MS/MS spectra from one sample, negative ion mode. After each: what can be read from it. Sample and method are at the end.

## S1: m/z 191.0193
72.992; 17 [C2HO3-] | 73.029; 19 [C3H5O2-] | 85.029; 39 [C4H5O2-] | 87.008; 11 [C3H3O3-] | 111.008; 100 [C5H3O3- (CH4O4 lost)] | 117.018; 19 [C4H5O4- (C2H2O3 lost)] | 129.019; 12 [C5H5O4- (CH2O3 lost)] | 154.998; 14 | 173.009; 29 [C6H5O6- (H2O lost)] | 191.019; 30 [C6H7O7- (precursor)]
Call: Likely Citric acid, O=C(O)CC(O)(CC(=O)O)C(=O)O (C6H8O7, [M-H]-). Class: Carboxylic acids and derivatives. RT 3.0 min. CE 57.
Structure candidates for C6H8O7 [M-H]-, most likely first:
- Citric acid, O=C(O)CC(O)(CC(=O)O)C(=O)O, p=0.89
- none of these, p=0.11

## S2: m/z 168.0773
85.960; 13 | 93.045; 15 [C5H5N2- (C2H5NO2 lost)] | 103.132; 13 | 151.051; 37 [C7H7N2O2- (NH3 lost)] | 168.077; 100 [C7H10N3O2- (precursor)]
Call: Ion formula probably C7H10N3O2-. RT 3.0 min. CE 57.
Structure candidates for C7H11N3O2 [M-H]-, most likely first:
- 3-methylhistidine, Cn1cncc1CC(N)C(=O)O, p=0.32
- none of these, p=0.68

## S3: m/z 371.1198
65.042; 41 | 95.970; 47 | 126.087; 46 | 241.056; 56 [C7H13O9-] | 325.113; 100 [C12H21O10- (CH2O2 lost)]
Call: Ion formula probably C13H23O12-. A better scan would help confirm this. RT 2.9 min. CE 57.

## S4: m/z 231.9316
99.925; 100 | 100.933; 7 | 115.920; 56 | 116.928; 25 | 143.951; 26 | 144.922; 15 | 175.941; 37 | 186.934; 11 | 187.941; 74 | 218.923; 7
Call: Likely inorganic or metal-containing ion. RT 2.8 min. CE 57.

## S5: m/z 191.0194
59.013; 13 [C2H3O2-] | 72.992; 17 [C2HO3-] | 73.029; 23 [C3H5O2-] | 85.029; 100 [C4H5O2-] | 87.008; 24 [C3H3O3-] | 93.034; 24 | 111.008; 99 [C5H3O3- (CH4O4 lost)] | 117.018; 17 [C4H5O4- (C2H2O3 lost)] | 173.009; 23 [C6H5O6- (H2O lost)] | 191.020; 23 [C6H7O7- (precursor)]
Call: Tentatively Citric acid, O=C(O)CC(O)(CC(=O)O)C(=O)O (C6H8O7, [M-H]-). The spectrum may be mixed. RT 2.8 min. CE 57.
Structure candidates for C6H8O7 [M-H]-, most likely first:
- Citric acid, O=C(O)CC(O)(CC(=O)O)C(=O)O, p=0.63
- 2-(dioxiran-3-ylmethyl)-2-hydroxybutanedioic acid, O=C(O)CC(O)(CC1OO1)C(=O)O, p=0.05
- 1-hydroxypropane-1,1,3-tricarboxylic acid, O=C(O)CCC(O)(C(=O)O)C(=O)O, p=0.05
- 2-[(3R)-3,5,5-trihydroxy-2-oxooxolan-3-yl]acetic acid, O=C(O)CC1(O)CC(O)(O)OC1=O, p=0.05
- none of these, p=0.22

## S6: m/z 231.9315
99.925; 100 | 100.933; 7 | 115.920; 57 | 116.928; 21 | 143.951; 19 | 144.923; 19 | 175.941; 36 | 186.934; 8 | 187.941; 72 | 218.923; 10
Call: Likely inorganic or metal-containing ion. RT 2.7 min. CE 57.

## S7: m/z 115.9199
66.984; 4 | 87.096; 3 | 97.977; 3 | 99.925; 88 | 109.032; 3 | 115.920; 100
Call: Likely inorganic or metal-containing ion. RT 2.6 min. CE 57.

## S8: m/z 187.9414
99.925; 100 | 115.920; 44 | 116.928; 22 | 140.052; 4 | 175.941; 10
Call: Likely inorganic or metal-containing ion. RT 2.6 min. CE 57.

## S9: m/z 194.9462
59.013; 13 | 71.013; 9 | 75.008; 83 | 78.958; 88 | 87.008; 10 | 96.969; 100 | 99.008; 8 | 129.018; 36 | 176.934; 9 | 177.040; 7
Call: Likely salt cluster ion: C2H5O6PK-. The spectrum may be mixed. RT 3.0 min. CE 57.

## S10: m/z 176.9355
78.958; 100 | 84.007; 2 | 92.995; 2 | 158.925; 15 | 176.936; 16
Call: Likely inorganic or metal-containing ion. RT 3.0 min. CE 57.

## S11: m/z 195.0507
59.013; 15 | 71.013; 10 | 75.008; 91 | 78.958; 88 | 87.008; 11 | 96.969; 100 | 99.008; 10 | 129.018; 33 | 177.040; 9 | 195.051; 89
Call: [M-H]- of C6H12O7; probably Gluconic acid, O=C(O)C(O)C(O)C(O)C(O)CO or a near isomer. RT 3.0 min. CE 57.

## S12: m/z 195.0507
59.013; 11 [C2H3O2-] | 71.013; 7 [C3H3O2-] | 75.008; 66 [C2H3O3-] | 78.958; 61 | 87.008; 11 [C3H3O3-] | 96.969; 53 | 99.008; 11 [C4H3O3- (C2H8O4 lost)] | 129.019; 29 [C5H5O4- (CH6O3 lost)] | 177.040; 6 [C6H9O6- (H2O lost)] | 195.051; 100 [C6H11O7- (precursor)]
Call: [M-H]- of C6H12O7; probably Gluconic acid, O=C(O)C(O)C(O)C(O)C(O)CO or a near isomer. Class: Organooxygen compounds. RT 2.9 min. CE 57.
Structure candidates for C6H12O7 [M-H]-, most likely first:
- Gluconic acid, O=C(O)C(O)C(O)C(O)C(O)CO, p=0.89
- none of these, p=0.11

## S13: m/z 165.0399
59.013; 9 [C2H3O2- acetate or sugar cross-ring ion] | 61.887; 4 | 71.013; 8 [C3H3O2- (C2H6O4 lost)] | 72.992; 7 [C2HO3- (C3H8O3 lost)] | 75.008; 100 [C2H3O3- (C3H6O3 lost)] | 87.008; 9 [C3H3O3- (C2H6O3 lost)] | 96.969; 6 | 129.019; 16 [C5H5O4- (2 H2O lost)] | 147.029; 10 [C5H7O5- (H2O lost)] | 165.040; 80 [C5H9O6- (precursor)]
Call: Likely Xylonic acid, O=C(O)C(O)C(O)C(O)CO (C5H10O6, [M-H]-). Class: Organooxygen compounds. RT 2.9 min. CE 57.
Structure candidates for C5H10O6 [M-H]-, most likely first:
- Xylonic acid, O=C(O)C(O)C(O)C(O)CO, p=0.77
- none of these, p=0.23

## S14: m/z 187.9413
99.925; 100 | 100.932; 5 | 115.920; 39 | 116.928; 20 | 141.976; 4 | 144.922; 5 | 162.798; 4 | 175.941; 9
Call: Likely inorganic or metal-containing ion. RT 2.7 min. CE 57.

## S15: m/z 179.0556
59.013; 31 [C2H3O2-] | 71.013; 19 [C3H3O2-] | 73.029; 8 [C3H5O2-] | 78.958; 70 | 83.013; 11 [C4H3O2- (C2H8O4 lost)] | 85.029; 33 [C4H5O2- (C2H6O4 lost)] | 89.023; 36 [C3H5O3- (C3H6O3 lost)] | 131.034; 21 [C5H7O4- (CH4O2 lost)] | 161.045; 45 [C6H9O5- (H2O lost)] | 179.056; 100 [C6H11O6- (precursor)]
Call: The ion is C6H11O6-. May be an in-source fragment. RT 3.0 min. CE 57.

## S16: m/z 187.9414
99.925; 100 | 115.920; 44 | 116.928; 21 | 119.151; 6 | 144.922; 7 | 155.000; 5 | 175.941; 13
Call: Likely inorganic or metal-containing ion. RT 3.0 min. CE 57.

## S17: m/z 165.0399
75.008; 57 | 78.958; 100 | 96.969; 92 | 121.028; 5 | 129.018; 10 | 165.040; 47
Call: The ion is C5H9O6-. Some main peaks are unassigned, so the spectrum may be mixed. RT 3.0 min. CE 57.

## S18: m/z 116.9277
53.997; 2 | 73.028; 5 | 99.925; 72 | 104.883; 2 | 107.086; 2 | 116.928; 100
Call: Likely inorganic or metal-containing ion. RT 2.9 min. CE 57.

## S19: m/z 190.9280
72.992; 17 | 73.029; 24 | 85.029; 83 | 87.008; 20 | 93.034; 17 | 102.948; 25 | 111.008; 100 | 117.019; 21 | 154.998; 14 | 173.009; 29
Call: Likely inorganic or metal-containing ion. A better scan would help confirm this. The spectrum may be mixed. RT 2.8 min. CE 57.

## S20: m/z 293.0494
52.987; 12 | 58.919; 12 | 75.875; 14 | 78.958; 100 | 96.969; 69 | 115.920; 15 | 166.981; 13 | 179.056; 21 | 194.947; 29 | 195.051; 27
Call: Ion formula probably C8H14NaO10-. This ion alone may not settle the call. Some main peaks are unassigned, so the spectrum may be mixed. The spectrum may be mixed. RT 2.9 min. CE 57.

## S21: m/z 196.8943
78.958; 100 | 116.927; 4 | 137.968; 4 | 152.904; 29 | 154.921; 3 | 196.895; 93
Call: Likely inorganic or metal-containing ion. A better scan would help confirm this. RT 3.0 min. CE 57.

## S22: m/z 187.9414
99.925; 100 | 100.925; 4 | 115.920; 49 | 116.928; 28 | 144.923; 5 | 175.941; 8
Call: Likely inorganic or metal-containing ion. RT 2.9 min. CE 57.

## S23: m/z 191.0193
72.992; 17 [C2HO3-] | 73.029; 18 [C3H5O2-] | 85.029; 33 [C4H5O2-] | 87.008; 7 [C3H3O3-] | 111.008; 100 [C5H3O3- (CH4O4 lost)] | 117.018; 20 [C4H5O4- (C2H2O3 lost)] | 129.019; 12 [C5H5O4- (CH2O3 lost)] | 154.998; 16 | 173.009; 31 [C6H5O6- (H2O lost)] | 191.019; 30 [C6H7O7- (precursor)]
Call: Likely Citric acid, O=C(O)CC(O)(CC(=O)O)C(=O)O (C6H8O7, [M-H]-). RT 3.0 min. CE 57.
Structure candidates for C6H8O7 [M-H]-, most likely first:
- Citric acid, O=C(O)CC(O)(CC(=O)O)C(=O)O, p=0.88
- none of these, p=0.12

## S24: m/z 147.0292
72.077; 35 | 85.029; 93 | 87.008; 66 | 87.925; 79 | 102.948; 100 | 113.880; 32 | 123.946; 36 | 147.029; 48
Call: Ion formula probably C5H7O5-. Some main peaks are unassigned, so the spectrum may be mixed. The spectrum may be mixed. RT 2.9 min. CE 57.

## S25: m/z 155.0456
72.992; 23 [C2HO3- (C4H6N2 lost)] | 78.958; 64 | 81.045; 19 [C4H5N2- (C2H2O3 lost)] | 93.045; 56 [C5H5N2- (CH2O3 lost)] | 94.048; 66 | 109.040; 100 [C5H5N2O- (CH2O2 lost)] | 111.008; 19 [C5H3O3- (CH4N2 lost)] | 137.035; 29 [C6H5N2O2- (H2O lost)] | 138.039; 51 | 155.045; 66 [C6H7N2O3- (precursor)]
Call: The ion is C6H7N2O3-. A better scan would help confirm this. The spectrum may be mixed. RT 3.0 min. CE 57.

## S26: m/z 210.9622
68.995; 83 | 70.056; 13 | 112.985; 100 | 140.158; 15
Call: Likely inorganic or metal-containing ion. A better scan would help confirm this. RT 3.0 min. CE 57.

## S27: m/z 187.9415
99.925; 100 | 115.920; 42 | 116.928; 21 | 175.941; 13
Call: Likely inorganic or metal-containing ion. RT 3.0 min. CE 57.

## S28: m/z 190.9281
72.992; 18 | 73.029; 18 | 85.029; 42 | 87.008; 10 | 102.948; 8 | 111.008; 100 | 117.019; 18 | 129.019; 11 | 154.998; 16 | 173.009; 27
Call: Likely inorganic or metal-containing ion. A better scan would help confirm this. The spectrum may be mixed. RT 2.9 min. CE 57.

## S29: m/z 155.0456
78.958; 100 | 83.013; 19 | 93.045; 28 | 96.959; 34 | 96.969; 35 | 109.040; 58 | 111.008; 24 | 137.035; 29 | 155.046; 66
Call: The ion is C6H7N2O3-. RT 3.0 min. CE 57.

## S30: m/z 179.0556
59.013; 29 [C2H3O2-] | 71.013; 16 [C3H3O2-] | 73.028; 7 [C3H5O2-] | 78.958; 72 | 85.029; 28 [C4H5O2- (C2H6O4 lost)] | 89.024; 31 [C3H5O3- (C3H6O3 lost)] | 131.034; 19 [C5H7O4- (CH4O2 lost)] | 137.119; 15 | 161.045; 46 [C6H9O5- (H2O lost)] | 179.056; 100 [C6H11O6- (precursor)]
Call: The ion is C6H11O6-. May be an in-source fragment. RT 2.9 min. CE 57.

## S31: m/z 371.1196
91.975; 16 | 105.880; 17 | 179.055; 100 [C6H11O6-] | 190.156; 18 | 191.055; 52 [C7H11O6-] | 241.960; 19 | 307.365; 18 | 309.905; 17
Call: Ion formula probably C13H23O12-. A better scan would help confirm this. RT 2.8 min. CE 57.

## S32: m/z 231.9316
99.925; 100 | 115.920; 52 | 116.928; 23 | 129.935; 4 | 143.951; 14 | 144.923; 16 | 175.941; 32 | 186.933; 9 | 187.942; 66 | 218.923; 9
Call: Likely inorganic or metal-containing ion. RT 3.0 min. CE 57.

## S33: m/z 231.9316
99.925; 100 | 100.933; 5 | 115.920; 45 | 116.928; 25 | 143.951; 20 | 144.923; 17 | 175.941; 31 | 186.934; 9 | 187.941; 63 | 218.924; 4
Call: Likely inorganic or metal-containing ion. RT 2.9 min. CE 57.

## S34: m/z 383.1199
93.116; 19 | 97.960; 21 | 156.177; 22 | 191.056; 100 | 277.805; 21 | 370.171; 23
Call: The ion is C14H23O12-. A better scan would help confirm this. Some main peaks are unassigned, so the spectrum may be mixed. RT 2.8 min. CE 57.

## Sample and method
Mass spectrometer: Thermo Q Exactive HF hybrid Orbitrap
Run type: medium control
Material: bacterial growth medium
Medium: Brain Heart Infusion
Sample: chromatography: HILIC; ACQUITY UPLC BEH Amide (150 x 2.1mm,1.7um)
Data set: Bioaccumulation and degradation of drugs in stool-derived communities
